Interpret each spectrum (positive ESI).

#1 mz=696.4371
87.0438, 18 "C4H7O2+"
89.0594, 100 "C4H9O2+ (*CCOCCO)"
90.0627, 4
107.0700, 7 "C4H11O3+ (*OCCOCCO)"
131.0699, 3
133.0858, 51 "C6H13O3+ (*CCOCCOCCO)"
177.1122, 6 "C8H17O4+ (*CCOCCOCCOCCO)"
-> [M+NH4]+ of C30H62O16, probably HO-PEG15-OH, OCCOCCOCCOCCOCCOCCOCCOCCOCCOCCOCCOCCOCCOCCOCCO. Likely class: Organooxygen compounds. RT 7.8 min.
Structure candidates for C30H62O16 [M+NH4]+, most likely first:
- HO-PEG15-OH, OCCOCCOCCOCCOCCOCCOCCOCCOCCOCCOCCOCCOCCOCCOCCO (89%)
- other (11%)

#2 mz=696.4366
87.0437, 19 "C4H7O2+"
89.0594, 100 "C4H9O2+ (*CCOCCO)"
107.0697, 5 "C4H11O3+ (*OCCOCCO)"
131.0695, 4
133.0857, 56 "C6H13O3+ (*CCOCCOCCO)"
177.1114, 5 "C8H17O4+ (*CCOCCOCCOCCO)"
-> [M+NH4]+ of C30H62O16, probably HO-PEG15-OH, OCCOCCOCCOCCOCCOCCOCCOCCOCCOCCOCCOCCOCCOCCOCCO. Likely class: Organooxygen compounds. RT 7.9 min.
Structure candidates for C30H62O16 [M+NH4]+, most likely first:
- HO-PEG15-OH, OCCOCCOCCOCCOCCOCCOCCOCCOCCOCCOCCOCCOCCOCCOCCO (89%)
- other (11%)

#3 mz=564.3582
59.0488, 4
87.0437, 100 "C4H7O2+"
89.0594, 67 "C4H9O2+ (*CCOCCO)"
103.0750, 8 "C5H11O2+"
107.0693, 4 "C4H11O3+ (*OCCOCCO)"
113.0589, 7 "C6H9O2+"
117.0900, 3
131.0699, 20 "C6H11O3+"
133.0857, 37 "C6H13O3+ (*CCOCCOCCO)"
147.1007, 4
175.0955, 6 "C8H15O4+"
-> [M+NH4]+ of C24H50O13, probably dodecaethylene glycol, OCCOCCOCCOCCOCCOCCOCCOCCOCCOCCOCCOCCO. Likely class: Organooxygen compounds. RT 7.9 min.
Structure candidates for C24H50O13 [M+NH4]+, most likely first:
- dodecaethylene glycol, OCCOCCOCCOCCOCCOCCOCCOCCOCCOCCOCCOCCO (84%)
- other (16%)

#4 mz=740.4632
66.9701, 4
87.0437, 19 "C4H7O2+"
89.0595, 100 "C4H9O2+ (*CCOCCO)"
107.0702, 6 "C4H11O3+ (*OCCOCCO)"
120.8372, 4
131.0699, 6 "C6H11O3+"
133.0858, 50 "C6H13O3+ (*CCOCCOCCO)"
177.1120, 4
215.1798, 4
223.8929, 4
264.8947, 4
295.3474, 4
385.1883, 4
525.2866, 4
541.7043, 4
618.6522, 4
672.2641, 4
698.1040, 3
-> [M+NH4]+ of C32H66O17, probably HO-PEG16-OH, OCCOCCOCCOCCOCCOCCOCCOCCOCCOCCOCCOCCOCCOCCOCCOCCO. Likely class: Organooxygen compounds. RT 8.0 min.
Structure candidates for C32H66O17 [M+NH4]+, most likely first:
- HO-PEG16-OH, OCCOCCOCCOCCOCCOCCOCCOCCOCCOCCOCCOCCOCCOCCOCCOCCO (81%)
- other (19%)

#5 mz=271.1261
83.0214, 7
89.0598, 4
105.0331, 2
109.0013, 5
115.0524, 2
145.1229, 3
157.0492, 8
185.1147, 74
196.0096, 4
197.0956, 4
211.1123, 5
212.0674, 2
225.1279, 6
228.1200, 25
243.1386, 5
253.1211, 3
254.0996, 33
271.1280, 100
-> Ranked ion formulas (unconfirmed): C10H20N2NaO5+ 0.42. Mass differences fit NH3 to 254.0996, HNCO to 228.1200. RT 8.1 min.

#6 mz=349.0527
59.0489, 47 "C3H7O+"
76.0562, 12
99.0073, 28 "C4H3O3+"
117.0546, 28 "C5H9O3+"
156.9651, 12
157.0492, 77 "C7H9O4+"
157.1018, 12
187.2014, 12
215.1061, 18
251.0537, 16 "C12H11O6+ (C2H3NaO3 lost)"
271.1345, 18
285.1114, 23
285.1484, 13
291.0460, 100 "C12H12NaO7+ (C2H2O2 lost)"
303.1204, 21
303.1591, 23
330.1963, 16
349.0543, 99 "precursor"
-> Ion C14H14NaO9+, likely [M+Na]+ of C14H14O9; structure open. Another ion of the same compound would help confirm this. RT 8.2 min.

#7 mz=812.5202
87.0437, 21 "C4H7O2+"
89.0594, 100 "C4H9O2+"
90.0627, 4
107.0699, 4 "C4H11O3+"
117.0908, 3
131.0701, 4 "C6H11O3+"
133.0857, 58 "C6H13O3+"
134.0890, 4
177.1123, 6 "C8H17O4+"
-> Ion C36H78NO18+, likely [M+NH4]+ of C36H74O18; structure open. Likely class: Organooxygen compounds. RT 8.2 min.
Structure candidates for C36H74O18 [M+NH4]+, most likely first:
- CCC(COCCOCCOCCOCCOCCO)(COCCOCCOCCOCCOCCO)COCCOCCOCCOCCOCCO (30%)
- CCC(COCCOCCOCCOCCO)(COCCOCCOCCOCCO)COCCOCCOCCOCCOCCOCCOCCO (in silico) (5%)
- CCC(CO)(COCCOCCOCCOCCOCCOCCOCCO)COCCOCCOCCOCCOCCOCCOCCOCCO (in silico) (4%)
- other (61%)

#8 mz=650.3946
87.0437, 100 "C4H7O2+"
89.0593, 27 "C4H9O2+"
131.0695, 3
133.0856, 15 "C6H13O3+"
-> [M+NH4]+ of C28H56O15, probably CC(=O)OCCOCCOCCOCCOCCOCCOCCOCCOCCOCCOCCOCCOCCO. Likely class: Carboxylic acids and derivatives. RT 8.6 min.
Structure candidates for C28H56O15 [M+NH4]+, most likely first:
- CC(=O)OCCOCCOCCOCCOCCOCCOCCOCCOCCOCCOCCOCCOCCO (75%)
- other (25%)

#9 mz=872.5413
87.0439, 21 "C4H7O2+"
89.0594, 100 "C4H9O2+ (*CCOCCO)"
107.0702, 3
131.0700, 6 "C6H11O3+"
133.0858, 62 "C6H13O3+ (*CCOCCOCCO)"
177.1117, 6 "C8H17O4+ (*CCOCCOCCOCCO)"
-> [M+NH4]+ of C38H78O20, probably OCCOCCOCCOCCOCCOCCOCCOCCOCCOCCOCCOCCOCCOCCOCCOCCOCCOCCOCCO. Likely class: Organooxygen compounds. RT 8.7 min.
Structure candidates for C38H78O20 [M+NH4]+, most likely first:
- OCCOCCOCCOCCOCCOCCOCCOCCOCCOCCOCCOCCOCCOCCOCCOCCOCCOCCOCCO (73%)
- other (27%)

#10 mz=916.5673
87.0437, 23 "C4H7O2+"
89.0594, 100 "C4H9O2+ (*CCOCCO)"
107.0698, 4 "C4H11O3+ (*OCCOCCO)"
131.0700, 4 "C6H11O3+"
133.0857, 53 "C6H13O3+ (*CCOCCOCCO)"
177.1102, 4
218.1399, 3
736.1195, 4
-> [M+NH4]+ of C40H82O21, probably OCCOCCOCCOCCOCCOCCOCCOCCOCCOCCOCCOCCOCCOCCOCCOCCOCCOCCOCCOCCO. Likely class: Organooxygen compounds. RT 8.9 min.
Structure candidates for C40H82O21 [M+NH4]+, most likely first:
- OCCOCCOCCOCCOCCOCCOCCOCCOCCOCCOCCOCCOCCOCCOCCOCCOCCOCCOCCOCCO (75%)
- other (25%)

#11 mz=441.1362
227.0521, 48 "C8H12NaO6+"
325.0527, 100 "C12H14NaO9+"
343.1340, 3
404.8309, 3
405.2810, 5
409.2309, 4
439.1295, 3
441.1356, 87
-> Best ion formula, uncertain: C18H26NaO11+. A better scan would help confirm this. RT 9.0 min.

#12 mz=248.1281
83.0852, 18 "C6H11+ (*C1CCCCC1)"
100.1117, 11 "C6H14N+ (*NC1CCCCC1)"
148.0391, 100 "C8H6NO2+"
149.0231, 86 "C8H5O3+ (*C(=O)c1ccccc1C(=O)O)"
230.1172, 14 "C14H16NO2+ (H2O lost)"
-> [M+H]+ of C14H17NO3, probably 2-(cyclohexylcarbamoyl)benzoic acid, O=C(O)c1ccccc1C(=O)NC1CCCCC1. Likely class: Benzene and substituted derivatives. RT 9.2 min.
Structure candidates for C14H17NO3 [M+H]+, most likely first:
- 2-(cyclohexylcarbamoyl)benzoic acid, O=C(O)c1ccccc1C(=O)NC1CCCCC1 (76%)
- other (24%)

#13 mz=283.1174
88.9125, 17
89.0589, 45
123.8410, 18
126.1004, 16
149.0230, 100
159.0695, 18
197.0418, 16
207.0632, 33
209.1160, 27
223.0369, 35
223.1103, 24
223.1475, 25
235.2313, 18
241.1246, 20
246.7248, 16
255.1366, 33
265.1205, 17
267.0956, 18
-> Ion C14H19O6+, likely [M+H]+ of C14H18O6; structure open. RT 9.4 min.

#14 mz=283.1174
54.8986, 13
56.0583, 14
79.8993, 17
89.0586, 46 "C4H9O2+"
107.0840, 16
144.9983, 15
149.0227, 100 "C8H5O3+"
178.8091, 15
207.0641, 35 "C11H11O4+ (C3H8O2 lost)"
237.1254, 35
255.0673, 15
255.1347, 17
283.1136, 85 "precursor"
-> Ion C14H19O6+, likely [M+H]+ of C14H18O6; structure open. RT 9.4 min.
Structure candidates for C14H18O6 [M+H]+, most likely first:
- bis(3-hydroxypropyl) benzene-1,4-dicarboxylate, O=C(OCCCO)c1ccc(C(=O)OCCCO)cc1 (12%)
- bis(1-hydroxypropan-2-yl) benzene-1,2-dicarboxylate, CC(CO)OC(=O)c1ccccc1C(=O)OC(C)CO (3%)
- other (85%)

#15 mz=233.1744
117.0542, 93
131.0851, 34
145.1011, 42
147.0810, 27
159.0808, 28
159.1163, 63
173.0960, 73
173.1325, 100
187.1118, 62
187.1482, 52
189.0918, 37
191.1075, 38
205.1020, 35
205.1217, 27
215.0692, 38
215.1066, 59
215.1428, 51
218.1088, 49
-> Small ions: 117.0542 C5H9O3+. RT 9.5 min.

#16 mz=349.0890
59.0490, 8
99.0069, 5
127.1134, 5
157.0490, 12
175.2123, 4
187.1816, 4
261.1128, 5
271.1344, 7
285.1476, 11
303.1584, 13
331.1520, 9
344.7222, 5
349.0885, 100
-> Best ion formula, uncertain: C15H18NaO8+. A better scan would help confirm this. RT 9.6 min.

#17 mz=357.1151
59.0383, 6
86.8734, 5
112.9349, 6
149.0231, 10 "C8H5O3+"
159.0654, 44 "C7H11O4+"
173.0956, 6 "C12H13O+"
175.1126, 7
189.8224, 6
196.0174, 6
203.2130, 6
223.1129, 6
234.8893, 6
246.0991, 6
276.2691, 6
297.0941, 100 "C12H18NaO7+ (C2H4O2 lost)"
357.1114, 42 "precursor"
-> Best ion formula, uncertain: C14H22NaO9+. RT 9.6 min.
Structure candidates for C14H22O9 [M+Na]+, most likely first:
- [2-acetyloxy-3-(2,3-diacetyloxypropoxy)propyl] acetate, CC(=O)OCC(COCC(COC(C)=O)OC(C)=O)OC(C)=O (9%)
- CC(=O)OCC(COC(C)=O)OC(COC(C)=O)COC(C)=O (4%)
- CC(=O)OCC(COC(C)=O)OCC(COC(C)=O)OC(C)=O (4%)
- other (83%)

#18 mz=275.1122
57.0332, 13 "C3H5O+"
117.0545, 13 "C5H9O3+"
159.0649, 100 "C7H11O4+"
215.1057, 3
-> Best ion formula, uncertain: C12H19O7+. May be an in-source fragment. RT 9.9 min.

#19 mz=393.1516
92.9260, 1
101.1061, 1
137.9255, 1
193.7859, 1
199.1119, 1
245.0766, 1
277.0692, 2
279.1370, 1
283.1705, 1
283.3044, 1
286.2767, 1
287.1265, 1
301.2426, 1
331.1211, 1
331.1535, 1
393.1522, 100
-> Ion formula C18H26NaO8+; adduct and structure open. A better scan would help confirm this. RT 10.0 min.

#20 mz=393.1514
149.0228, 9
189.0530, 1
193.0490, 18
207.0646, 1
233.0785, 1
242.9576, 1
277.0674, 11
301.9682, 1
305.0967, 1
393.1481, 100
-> No confident match or formula. RT 10.1 min.

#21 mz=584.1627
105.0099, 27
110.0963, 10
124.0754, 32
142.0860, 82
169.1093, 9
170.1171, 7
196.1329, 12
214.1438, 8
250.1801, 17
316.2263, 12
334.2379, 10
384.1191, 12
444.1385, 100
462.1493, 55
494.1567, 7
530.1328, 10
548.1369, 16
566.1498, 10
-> Small ions: 170.1171 C9H16NO2+, 142.0860 C7H12NO2+, 124.0754 C7H10NO+, 110.0963 C7H12N+. RT 10.5 min.

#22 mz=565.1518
70.0191, 2
78.9568, 2
87.0925, 2
89.0587, 5 "C4H9O2+"
137.8416, 2
146.8797, 2
169.8412, 2
183.9729, 2
227.0517, 14 "C8H12NaO6+"
239.0026, 2
297.0921, 7
379.0992, 13 "C16H20NaO9+"
419.0914, 5
463.1182, 8
477.0984, 10 "C20H22NaO12+ (C4H8O2 lost)"
503.3905, 2
507.1462, 65 "C22H28NaO12+ (C2H2O2 lost)"
565.1512, 100 "precursor"
-> Best ion formula, uncertain: C24H30NaO14+. A better scan would help confirm this. RT 10.5 min.

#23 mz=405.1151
70.9794, 3
84.9890, 4 "CH2NaO3+"
106.9457, 5
226.0137, 3
230.0784, 3
276.2797, 4
313.1800, 3
327.1201, 4 "C17H20NaO5+ (CH2O4 lost)"
333.2155, 7
347.1096, 68 "C16H20NaO7+ (C2H2O2 lost)"
405.1132, 100 "precursor"
-> Best ion formula, uncertain: C18H22NaO9+. RT 10.6 min.

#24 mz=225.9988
179.9934, 100 "C8H6NS2+ (CH2O2 lost)"
198.0040, 6 "C8H8NOS2+ (CO lost)"
207.9883, 74 "C9H6NOS2+ (H2O lost)"
225.9989, 26 "precursor"
-> [M+H]+ of C9H7NO2S2, probably 2-(1,3-benzothiazol-2-ylsulfanyl)acetic acid, O=C(O)CSc1nc2ccccc2s1. Likely class: Benzothiazoles. RT 10.7 min.
Structure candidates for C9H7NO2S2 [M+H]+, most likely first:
- 2-(1,3-benzothiazol-2-ylsulfanyl)acetic acid, O=C(O)CSc1nc2ccccc2s1 (79%)
- other (21%)

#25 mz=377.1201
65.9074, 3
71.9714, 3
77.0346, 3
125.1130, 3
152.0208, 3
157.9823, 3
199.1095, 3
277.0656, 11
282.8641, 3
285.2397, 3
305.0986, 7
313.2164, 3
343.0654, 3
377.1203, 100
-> Best ion formula, uncertain: C17H22NaO8+. A better scan would help confirm this. RT 11.0 min.

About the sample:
Source given for the study: environmental samples
Acquired on: Q Exactive
Preparation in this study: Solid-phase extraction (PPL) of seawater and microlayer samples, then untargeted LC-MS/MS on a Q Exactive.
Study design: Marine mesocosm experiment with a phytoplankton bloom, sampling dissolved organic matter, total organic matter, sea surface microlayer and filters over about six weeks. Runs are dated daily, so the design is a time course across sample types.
Extract: solid-phase extraction (PPL)
Setting: seaspray mesocosm
Material: sea surface microlayer
Project: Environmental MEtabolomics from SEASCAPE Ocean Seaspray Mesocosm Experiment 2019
